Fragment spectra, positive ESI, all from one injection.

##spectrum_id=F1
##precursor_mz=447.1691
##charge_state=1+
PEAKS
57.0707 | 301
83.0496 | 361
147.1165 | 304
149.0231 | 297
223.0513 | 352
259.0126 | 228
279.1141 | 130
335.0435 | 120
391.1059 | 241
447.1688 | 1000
Low-mass fragments fit 83.0496 C5H7O+. RT 3.3 min.

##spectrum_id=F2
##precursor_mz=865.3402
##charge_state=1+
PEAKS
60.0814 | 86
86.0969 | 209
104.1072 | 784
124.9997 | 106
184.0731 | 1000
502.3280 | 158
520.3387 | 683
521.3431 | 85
Low-mass fragments fit 104.1072 C5H14NO+, 86.0969 C5H12N+, 60.0814 C3H10N+. Often a marker: 104.1072 (choline); isomers are possible. RT 3.3 min.

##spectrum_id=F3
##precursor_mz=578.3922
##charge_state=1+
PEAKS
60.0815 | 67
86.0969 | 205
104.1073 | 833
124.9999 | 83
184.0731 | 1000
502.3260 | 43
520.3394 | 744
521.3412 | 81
Low-mass fragments fit 104.1073 C5H14NO+, 86.0969 C5H12N+. Often a marker: 104.1073 (choline); isomers are possible. RT 3.3 min.

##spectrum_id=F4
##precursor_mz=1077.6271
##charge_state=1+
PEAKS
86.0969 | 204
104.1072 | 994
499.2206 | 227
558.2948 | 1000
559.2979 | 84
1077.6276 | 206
Ion formula probably C52H100KN2O14P2+. Another ion of the same compound would help confirm this. RT 3.3 min.
Peaks: 1077.6276: C52H100KN2O14P2+ (precursor) | 104.1072: C5H14NO+ | 86.0969: C5H12N+

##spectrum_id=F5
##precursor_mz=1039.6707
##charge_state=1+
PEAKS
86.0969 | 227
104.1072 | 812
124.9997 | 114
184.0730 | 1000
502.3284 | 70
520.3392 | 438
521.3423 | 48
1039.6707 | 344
Ion formula probably C52H101N2O14P2+. Likely class: Glycerophospholipids. RT 3.3 min.
Peaks: 1039.6707: C52H101N2O14P2+ (precursor) | 184.0730: C5H15NO4P+ | 124.9997: C2H6O4P+ | 104.1072: C5H14NO+ | 86.0969: C5H12N+

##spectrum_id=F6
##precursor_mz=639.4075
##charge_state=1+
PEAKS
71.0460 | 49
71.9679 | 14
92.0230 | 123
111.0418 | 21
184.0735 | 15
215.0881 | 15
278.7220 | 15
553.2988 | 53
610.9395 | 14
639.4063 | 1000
[M+Na]+ of C33H60O10; best candidate, uncertain: Nonoxynol-9, CCCCCCCCCc1ccc(OCCOCCOCCOCCOCCOCCOCCOCCOCCO)cc1. Another ion of the same compound would help confirm this. RT 3.3 min.
Peaks: 639.4063: C33H60NaO10+ (precursor) | 553.2988: C27H46NaO10+ (loss of C6H14) | 184.0735: C9H12O4+• | 111.0418: C4H8NaO2+

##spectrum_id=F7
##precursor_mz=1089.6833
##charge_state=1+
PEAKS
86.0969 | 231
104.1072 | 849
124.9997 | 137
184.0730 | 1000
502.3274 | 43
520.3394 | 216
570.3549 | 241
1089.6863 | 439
Low-mass fragments fit 104.1072 C5H14NO+, 86.0969 C5H12N+. Often a marker: 104.1072 (choline); isomers are possible. RT 3.3 min.

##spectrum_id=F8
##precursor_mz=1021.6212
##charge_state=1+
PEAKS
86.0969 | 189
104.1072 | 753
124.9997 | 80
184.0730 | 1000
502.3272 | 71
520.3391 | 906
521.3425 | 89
Low-mass fragments fit 104.1072 C5H14NO+, 86.0969 C5H12N+. Often a marker: 104.1072 (choline); isomers are possible. RT 3.3 min.

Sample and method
Instrument: Q-Exactive MS
Study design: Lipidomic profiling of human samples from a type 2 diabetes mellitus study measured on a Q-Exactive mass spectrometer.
Run type: pooled QC
Title: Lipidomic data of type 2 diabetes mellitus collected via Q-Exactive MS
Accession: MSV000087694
